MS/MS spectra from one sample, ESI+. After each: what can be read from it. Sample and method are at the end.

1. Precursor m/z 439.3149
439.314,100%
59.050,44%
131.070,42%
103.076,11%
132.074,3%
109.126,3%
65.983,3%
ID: Candidate ion formulas, none certain: C24H43N2O5+, score 0.21. Low-mass fragments fit 131.070 C6H11O3+, 103.076 C5H11O2+, 59.050 C3H7O+. Observed at 258 s.

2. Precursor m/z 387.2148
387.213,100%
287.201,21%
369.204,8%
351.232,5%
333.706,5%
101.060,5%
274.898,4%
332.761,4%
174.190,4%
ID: The ion is C21H32NaO5+. A better scan would help confirm this. (p = 0.92). Observed at 267 s.

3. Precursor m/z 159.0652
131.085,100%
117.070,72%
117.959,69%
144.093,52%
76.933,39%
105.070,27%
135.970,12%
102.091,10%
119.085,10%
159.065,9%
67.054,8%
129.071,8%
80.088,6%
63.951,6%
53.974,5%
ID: Likely inorganic or metal-containing ion. A better scan would help confirm this. (p = 0.78). Observed at 270 s.

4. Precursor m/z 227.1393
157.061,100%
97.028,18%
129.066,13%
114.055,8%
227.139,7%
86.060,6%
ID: Likely pentobarbital, CCCC(C)C1(CC)C(=O)NC(=O)NC1=O (C11H18N2O3, [M+H]+). (p = 0.74). Observed at 237 s.
Ranked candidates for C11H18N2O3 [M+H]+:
pentobarbital, CCCC(C)C1(CC)C(=O)NC(=O)NC1=O 0.74
other 0.26

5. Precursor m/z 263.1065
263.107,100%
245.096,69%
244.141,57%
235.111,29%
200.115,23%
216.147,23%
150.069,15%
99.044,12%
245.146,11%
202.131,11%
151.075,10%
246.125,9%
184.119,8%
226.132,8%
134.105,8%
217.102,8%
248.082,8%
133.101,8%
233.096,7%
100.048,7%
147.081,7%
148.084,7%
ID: The ion is C18H15O2+. Observed at 256 s.

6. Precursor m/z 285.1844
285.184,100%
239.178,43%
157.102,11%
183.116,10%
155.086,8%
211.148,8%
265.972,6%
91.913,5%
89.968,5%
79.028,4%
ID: The ion is C19H25O2+. Observed at 235 s.

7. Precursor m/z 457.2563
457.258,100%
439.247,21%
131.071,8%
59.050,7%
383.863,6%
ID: Peaks explained: 439.247 C25H36NaO5+, 131.071 C6H11O3+, 59.050 C3H7O+. Tentative composition C25H38NaO6+. (p = 0.84). Observed at 252 s.

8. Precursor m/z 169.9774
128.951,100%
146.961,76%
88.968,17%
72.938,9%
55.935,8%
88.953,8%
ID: Likely inorganic or metal-containing ion. (p = 0.80). Observed at 243 s.

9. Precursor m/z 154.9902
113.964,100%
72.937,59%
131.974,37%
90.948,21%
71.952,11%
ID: Likely inorganic or metal-containing ion. (p = 0.80). Observed at 257 s.

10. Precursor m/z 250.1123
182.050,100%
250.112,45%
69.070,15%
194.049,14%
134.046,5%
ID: [M+H]+ of C11H15N5S; best candidate, uncertain: N-(3-methylbut-2-enyl)-2-methylsulfanyl-7H-purin-6-amine, CSc1nc(NCC=C(C)C)c2[nH]cnc2n1. (p = 0.62). Observed at 252 s.
Ranked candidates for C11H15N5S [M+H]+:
N-(3-methylbut-2-enyl)-2-methylsulfanyl-7H-purin-6-amine, CSc1nc(NCC=C(C)C)c2[nH]cnc2n1 0.62
other 0.38

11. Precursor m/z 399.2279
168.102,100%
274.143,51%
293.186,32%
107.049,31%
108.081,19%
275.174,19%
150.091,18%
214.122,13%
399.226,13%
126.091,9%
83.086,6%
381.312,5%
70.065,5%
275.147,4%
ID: Assigned ions: 293.186 C16H25N2O3+, 274.143 C16H20NO3+, 168.102 C9H14NO2+, 150.091 C9H12NO+, 108.081 C7H10N+, 107.049 C7H7O+. Likely formula C23H30N2O4 ([M+H]+, ion C23H31N2O4+). (p = 0.83). Observed at 275 s.

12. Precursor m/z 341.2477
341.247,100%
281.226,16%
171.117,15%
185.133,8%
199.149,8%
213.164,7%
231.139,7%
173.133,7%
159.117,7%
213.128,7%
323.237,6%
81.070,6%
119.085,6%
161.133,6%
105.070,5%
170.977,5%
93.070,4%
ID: Fragment formulas: 281.226 C21H29+, 171.117 C13H15+. Likely formula C23H36O4 ([M+H-2H2O]+, ion C23H33O2+). Likely class: Steroids and steroid derivatives. (p = 0.89). Observed at 274 s.
Ranked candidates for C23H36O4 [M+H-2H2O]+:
CC(CC(=O)O)C1CCC2C3C=CC4CC(O)CCC4(C)C3CC(O)C12C 0.08
CC(CC(=O)O)C1C=CC2C3C(O)CC4CC(O)CCC4(C)C3CCC12C (in silico) 0.05
other 0.87

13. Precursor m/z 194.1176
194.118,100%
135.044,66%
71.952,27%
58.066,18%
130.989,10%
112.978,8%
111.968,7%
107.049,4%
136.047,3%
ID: Likely formula C11H16NO2 ([M]+, ion C11H16NO2+). (p = 0.81). Observed at 250 s.
Ranked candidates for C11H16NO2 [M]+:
(4-carboxyphenyl)methyl-trimethylazanium, C[N+](C)(C)Cc1ccc(C(=O)O)cc1 0.48
(3-carboxyphenyl)methyl-trimethylazanium, C[N+](C)(C)Cc1cccc(C(=O)O)c1 0.03
other 0.49

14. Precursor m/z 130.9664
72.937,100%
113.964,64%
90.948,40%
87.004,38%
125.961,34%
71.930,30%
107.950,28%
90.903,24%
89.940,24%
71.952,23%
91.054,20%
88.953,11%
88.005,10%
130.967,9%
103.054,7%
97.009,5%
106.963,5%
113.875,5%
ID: Likely inorganic or metal-containing ion. (p = 0.80). Observed at 279 s.

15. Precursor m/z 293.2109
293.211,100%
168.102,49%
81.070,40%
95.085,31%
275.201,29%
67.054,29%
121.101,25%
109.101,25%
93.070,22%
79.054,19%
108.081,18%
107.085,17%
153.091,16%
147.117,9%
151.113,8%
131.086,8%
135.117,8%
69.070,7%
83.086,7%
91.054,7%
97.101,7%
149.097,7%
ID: Fragments: 275.201 C18H27O2+, 95.085 C7H11+, 81.070 C6H9+. The ion is C18H29O3+. Likely class: Fatty Acyls. (p = 1.00). Observed at 259 s.

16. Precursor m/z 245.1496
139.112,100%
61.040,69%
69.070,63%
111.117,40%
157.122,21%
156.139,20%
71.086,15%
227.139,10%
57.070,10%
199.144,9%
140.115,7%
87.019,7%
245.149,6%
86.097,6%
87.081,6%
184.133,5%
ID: [M+H]+ of C11H20N2O4; best candidate, uncertain: 2-(carbamoylcarbamoyl)-2-ethyl-3-methylhexanoic acid, CCCC(C)C(CC)(C(=O)O)C(=O)NC(N)=O. Likely class: Carboxylic acids and derivatives. (p = 0.67). Observed at 252 s.
Ranked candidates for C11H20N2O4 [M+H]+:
2-(carbamoylcarbamoyl)-2-ethyl-3-methylhexanoic acid, CCCC(C)C(CC)(C(=O)O)C(=O)NC(N)=O 0.67
other 0.33

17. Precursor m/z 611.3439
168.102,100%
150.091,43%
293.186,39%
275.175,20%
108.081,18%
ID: Likely formula C33H46N4O7 ([M+H]+, ion C33H47N4O7+). Likely class: Tetrapyrroles and derivatives. A better scan would help confirm this. (p = 0.79). Observed at 271 s.

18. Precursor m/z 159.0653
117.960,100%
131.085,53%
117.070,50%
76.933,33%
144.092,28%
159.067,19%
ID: Tentative composition C7H11O4+. A better scan would help confirm this. Observed at 249 s.

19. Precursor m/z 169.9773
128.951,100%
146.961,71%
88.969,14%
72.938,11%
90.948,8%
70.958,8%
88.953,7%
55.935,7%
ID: Likely inorganic or metal-containing ion. (p = 0.80). Observed at 276 s.

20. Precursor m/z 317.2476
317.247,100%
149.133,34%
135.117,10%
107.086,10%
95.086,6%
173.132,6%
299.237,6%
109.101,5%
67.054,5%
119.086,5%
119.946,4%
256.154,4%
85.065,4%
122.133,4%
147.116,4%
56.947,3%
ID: [M+H]+ of C21H32O2; best candidate, uncertain: 5beta-pregnan-3,20-dione, CC(=O)C1CCC2C3CCC4CC(=O)CCC4(C)C3CCC12C. Likely class: Steroids and steroid derivatives. (p = 0.52). Observed at 266 s.
Ranked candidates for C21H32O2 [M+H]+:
5beta-pregnan-3,20-dione, CC(=O)C1CCC2C3CCC4CC(=O)CCC4(C)C3CCC12C 0.52
C#CC1(O)CC2CCC3C(CCC4(C)C3CCC4(C)O)C2(C)C1 0.07
pregn-20-yne-3,17-diol, (3alpha,5beta,17alpha)-, C#CC1(O)CCC2C3CCC4CC(O)CCC4(C)C3CCC21C 0.06
other 0.35

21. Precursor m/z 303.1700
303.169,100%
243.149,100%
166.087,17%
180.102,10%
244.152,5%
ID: Fragment formulas: 243.149 C15H19N2O+, 180.102 C10H14NO2+, 166.087 C9H12NO2+. [M+H]+ of C17H22N2O3; a weak lead is CCC1=C(C)C(=O)NC1=Cc1[nH]c(C)c(CCC(=O)O)c1C or something close to it. Likely class: Tetrapyrroles and derivatives. (p = 0.52). Observed at 273 s.
Ranked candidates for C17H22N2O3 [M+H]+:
CCC1=C(C)C(=O)NC1=Cc1[nH]c(C)c(CCC(=O)O)c1C 0.29
CCC1=C(CC)C(=Cc2[nH]cc(CCC(=O)O)c2C)NC1=O 0.05
CCC1=C(C)C(=O)NC1=Cc1cc(C)c(CCCC(=O)O)[nH]1 0.04
other 0.62

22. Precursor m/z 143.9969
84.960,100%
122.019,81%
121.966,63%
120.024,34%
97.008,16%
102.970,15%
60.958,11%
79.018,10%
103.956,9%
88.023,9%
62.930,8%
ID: Likely inorganic or metal-containing ion. A better scan would help confirm this. (p = 0.78). Observed at 262 s.

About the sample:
Sample origin: Rattus
Mass spectrometer: Q Exactive
Preparation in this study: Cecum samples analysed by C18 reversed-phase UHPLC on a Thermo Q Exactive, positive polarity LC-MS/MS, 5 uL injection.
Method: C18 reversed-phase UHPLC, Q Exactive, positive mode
Material: cecum
Data set: SEED - Rat Cecum
